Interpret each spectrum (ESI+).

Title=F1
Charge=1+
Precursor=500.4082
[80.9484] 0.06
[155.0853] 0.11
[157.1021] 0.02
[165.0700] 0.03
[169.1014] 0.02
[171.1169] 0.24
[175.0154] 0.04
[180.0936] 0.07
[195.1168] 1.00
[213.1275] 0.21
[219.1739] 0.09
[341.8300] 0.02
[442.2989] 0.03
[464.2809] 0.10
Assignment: By mass alone: 171.1169 C13H15+, 155.0853 C12H11+. Ranked ion formulas (unconfirmed): C32H54NO3+, score 0.40. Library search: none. Observed at 8.5 min.

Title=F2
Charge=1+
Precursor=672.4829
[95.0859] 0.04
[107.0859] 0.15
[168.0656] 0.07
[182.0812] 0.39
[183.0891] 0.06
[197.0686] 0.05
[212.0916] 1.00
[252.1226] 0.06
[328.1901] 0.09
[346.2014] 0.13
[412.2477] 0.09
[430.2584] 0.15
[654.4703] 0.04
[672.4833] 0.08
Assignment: Ranked ion formulas (unconfirmed): C40H66NO7+, score 0.78. If right, neutral C40H65NO7, [M+H]+. Under C40H66NO7+: main product ions: 430.2584 C25H36NO5+, 412.2477 C25H34NO4+, 346.2014 C20H28NO4+, 328.1901 C20H26NO3+, 252.1226 C13H18NO4+, 212.0916 C10H14NO4+, 182.0812 C9H12NO3+, 168.0656 C8H10NO3+, 107.0859 C8H11+. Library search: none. Observed at 8.6 min.

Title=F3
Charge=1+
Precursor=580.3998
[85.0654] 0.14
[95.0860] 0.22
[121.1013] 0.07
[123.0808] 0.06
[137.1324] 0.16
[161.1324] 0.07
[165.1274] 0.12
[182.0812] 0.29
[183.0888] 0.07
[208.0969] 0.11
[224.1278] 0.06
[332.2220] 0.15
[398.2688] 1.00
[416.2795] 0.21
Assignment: By mass alone: 161.1324 C12H17+, 137.1324 C10H17+, 121.1013 C9H13+, 95.0860 C7H11+, 85.0654 C5H9O+. Ranked ion formulas (unconfirmed): C36H54NO5+, score 0.45; C29H59NO8P+, score 0.16. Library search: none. Observed at 8.8 min.

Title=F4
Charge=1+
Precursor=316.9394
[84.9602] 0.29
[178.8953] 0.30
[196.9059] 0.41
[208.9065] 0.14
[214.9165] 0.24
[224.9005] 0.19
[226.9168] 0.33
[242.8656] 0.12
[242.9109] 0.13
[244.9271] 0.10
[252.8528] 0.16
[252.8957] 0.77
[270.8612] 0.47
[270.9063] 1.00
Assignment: Reads as inorganic or metal-containing ion. Estimated probability 0.80. Observed at 9.0 min.

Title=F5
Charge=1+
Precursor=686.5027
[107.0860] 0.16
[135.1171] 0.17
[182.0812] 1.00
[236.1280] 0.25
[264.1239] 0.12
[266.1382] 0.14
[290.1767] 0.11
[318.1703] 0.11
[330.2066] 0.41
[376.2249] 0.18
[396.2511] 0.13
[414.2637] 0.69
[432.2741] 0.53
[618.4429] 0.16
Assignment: Mass differences fit C5H8 to 618.4429. By mass alone: 135.1171 C10H15+, 107.0860 C8H11+. Ranked ion formulas (unconfirmed): C41H68NO7+, score 0.28. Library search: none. Observed at 8.7 min.

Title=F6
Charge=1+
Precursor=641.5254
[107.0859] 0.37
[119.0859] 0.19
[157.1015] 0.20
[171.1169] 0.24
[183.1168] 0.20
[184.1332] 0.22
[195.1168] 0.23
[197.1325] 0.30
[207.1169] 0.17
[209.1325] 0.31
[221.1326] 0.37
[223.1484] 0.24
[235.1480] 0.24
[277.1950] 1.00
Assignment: By mass alone: 171.1169 C13H15+, 157.1015 C12H13+, 119.0859 C9H11+, 107.0859 C8H11+. Ranked ion formulas (unconfirmed): C40H69N2O4+, score 0.21. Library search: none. Observed at 8.6 min.

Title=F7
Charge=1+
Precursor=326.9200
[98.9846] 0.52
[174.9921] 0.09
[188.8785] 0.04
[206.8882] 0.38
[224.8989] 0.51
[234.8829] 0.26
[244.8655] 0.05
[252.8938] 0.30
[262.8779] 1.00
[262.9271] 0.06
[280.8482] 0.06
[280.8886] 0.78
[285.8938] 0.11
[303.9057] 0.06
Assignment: Reads as inorganic or metal-containing ion. Estimated probability 0.80. Observed at 9.0 min.

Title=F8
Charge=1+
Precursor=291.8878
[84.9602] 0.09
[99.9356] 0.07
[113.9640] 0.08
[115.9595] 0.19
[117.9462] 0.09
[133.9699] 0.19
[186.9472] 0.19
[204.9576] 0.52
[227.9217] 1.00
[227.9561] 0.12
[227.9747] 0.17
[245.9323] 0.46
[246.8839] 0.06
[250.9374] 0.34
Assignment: Reads as inorganic or metal-containing ion. Estimated probability 0.80. Observed at 9.0 min.

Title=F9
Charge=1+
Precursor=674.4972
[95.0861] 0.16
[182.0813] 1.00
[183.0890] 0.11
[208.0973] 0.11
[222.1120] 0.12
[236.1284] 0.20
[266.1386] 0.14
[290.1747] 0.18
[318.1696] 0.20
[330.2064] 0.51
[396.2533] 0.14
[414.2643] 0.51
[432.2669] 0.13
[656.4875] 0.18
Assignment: Ion C40H68NO7+, likely [M+H]+ of C40H67NO7; structure open. Estimated probability 0.80. Observed at 8.5 min.
Peak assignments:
  656.4875 = C40H66NO6+ (loss of H2O)
  414.2643 = C25H36NO4+
  396.2533 = C22H36O6+•
  330.2064 = C20H28NO3+
  318.1696 = C18H24NO4+
  290.1747 = C17H24NO3+
  266.1386 = C14H20NO4+
  236.1284 = C13H18NO3+
  222.1120 = C12H16NO3+
  208.0973 = C11H14NO3+
  183.0890 = C9H13NO3+•
  182.0813 = C9H12NO3+
  95.0861 = C7H11+

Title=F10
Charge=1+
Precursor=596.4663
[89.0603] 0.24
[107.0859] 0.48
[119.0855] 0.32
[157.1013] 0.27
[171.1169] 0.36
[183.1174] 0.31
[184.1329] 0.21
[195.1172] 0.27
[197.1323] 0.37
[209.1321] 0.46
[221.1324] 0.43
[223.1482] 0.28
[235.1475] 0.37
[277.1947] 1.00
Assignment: By mass alone: 171.1169 C13H15+, 157.1013 C12H13+, 119.0855 C9H11+, 107.0859 C8H11+, 89.0603 C4H9O2+. Commonly read as 89.0603 (polyethylene glycol unit), though other structures fit. Ranked ion formulas (unconfirmed): C31H67NO7P+, score 0.22. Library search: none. Observed at 8.7 min.

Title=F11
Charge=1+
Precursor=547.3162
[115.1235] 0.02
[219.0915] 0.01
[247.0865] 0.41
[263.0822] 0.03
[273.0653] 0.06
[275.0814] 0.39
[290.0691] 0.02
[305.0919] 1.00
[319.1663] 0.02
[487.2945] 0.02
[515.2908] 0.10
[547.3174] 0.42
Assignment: Ranked ion formulas (unconfirmed): C33H43N2O5+, score 0.09. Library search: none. Observed at 8.5 min.

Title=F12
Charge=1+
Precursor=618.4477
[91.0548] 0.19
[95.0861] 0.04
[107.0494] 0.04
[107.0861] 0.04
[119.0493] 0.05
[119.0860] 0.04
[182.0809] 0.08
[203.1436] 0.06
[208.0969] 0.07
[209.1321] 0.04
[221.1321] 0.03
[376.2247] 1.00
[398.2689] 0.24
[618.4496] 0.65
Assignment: By mass alone: 91.0548 C7H7+. Commonly read as 91.0548 (benzyl or tropylium), though other structures fit. Ranked ion formulas (unconfirmed): C35H60N3O6+, score 0.11. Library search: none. Observed at 8.6 min.

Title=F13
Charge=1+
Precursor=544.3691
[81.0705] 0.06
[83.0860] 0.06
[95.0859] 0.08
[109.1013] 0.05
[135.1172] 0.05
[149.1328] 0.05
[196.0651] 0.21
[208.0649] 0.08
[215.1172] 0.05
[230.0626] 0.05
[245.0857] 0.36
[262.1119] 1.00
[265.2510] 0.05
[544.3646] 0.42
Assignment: By mass alone: 149.1328 C11H17+, 109.1013 C8H13+, 95.0859 C7H11+, 83.0860 C6H11+, 81.0705 C6H9+. No formula scored well. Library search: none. Observed at 8.7 min.

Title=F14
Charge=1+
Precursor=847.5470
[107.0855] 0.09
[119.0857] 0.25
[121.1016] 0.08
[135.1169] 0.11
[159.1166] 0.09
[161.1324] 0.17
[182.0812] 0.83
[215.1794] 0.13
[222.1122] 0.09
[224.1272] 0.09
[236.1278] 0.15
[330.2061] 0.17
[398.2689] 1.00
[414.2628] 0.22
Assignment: By mass alone: 161.1324 C12H17+, 159.1166 C12H15+, 135.1169 C10H15+, 121.1016 C9H13+, 119.0857 C9H11+, 107.0855 C8H11+. No formula scored well. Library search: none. Observed at 8.7 min.

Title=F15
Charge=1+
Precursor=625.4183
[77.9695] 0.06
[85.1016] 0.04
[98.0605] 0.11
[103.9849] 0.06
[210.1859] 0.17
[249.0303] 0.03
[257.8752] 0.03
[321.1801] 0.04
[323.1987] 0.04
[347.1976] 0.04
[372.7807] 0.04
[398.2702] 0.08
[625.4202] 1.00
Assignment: By mass alone: 98.0605 C5H8NO+, 85.1016 C6H13+. No formula scored well. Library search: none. Observed at 8.6 min.

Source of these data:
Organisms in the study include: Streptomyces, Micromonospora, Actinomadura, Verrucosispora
MS platform: Q Exactive
Preparation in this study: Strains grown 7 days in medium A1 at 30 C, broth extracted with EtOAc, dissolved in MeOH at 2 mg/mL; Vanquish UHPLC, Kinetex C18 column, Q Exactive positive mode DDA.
Extract: ethyl acetate
Method: Q Exactive, C18, positive mode
Medium: medium A1
Strain: PTE-034
Time: 7 days
Material: bacterial culture crude extract
Data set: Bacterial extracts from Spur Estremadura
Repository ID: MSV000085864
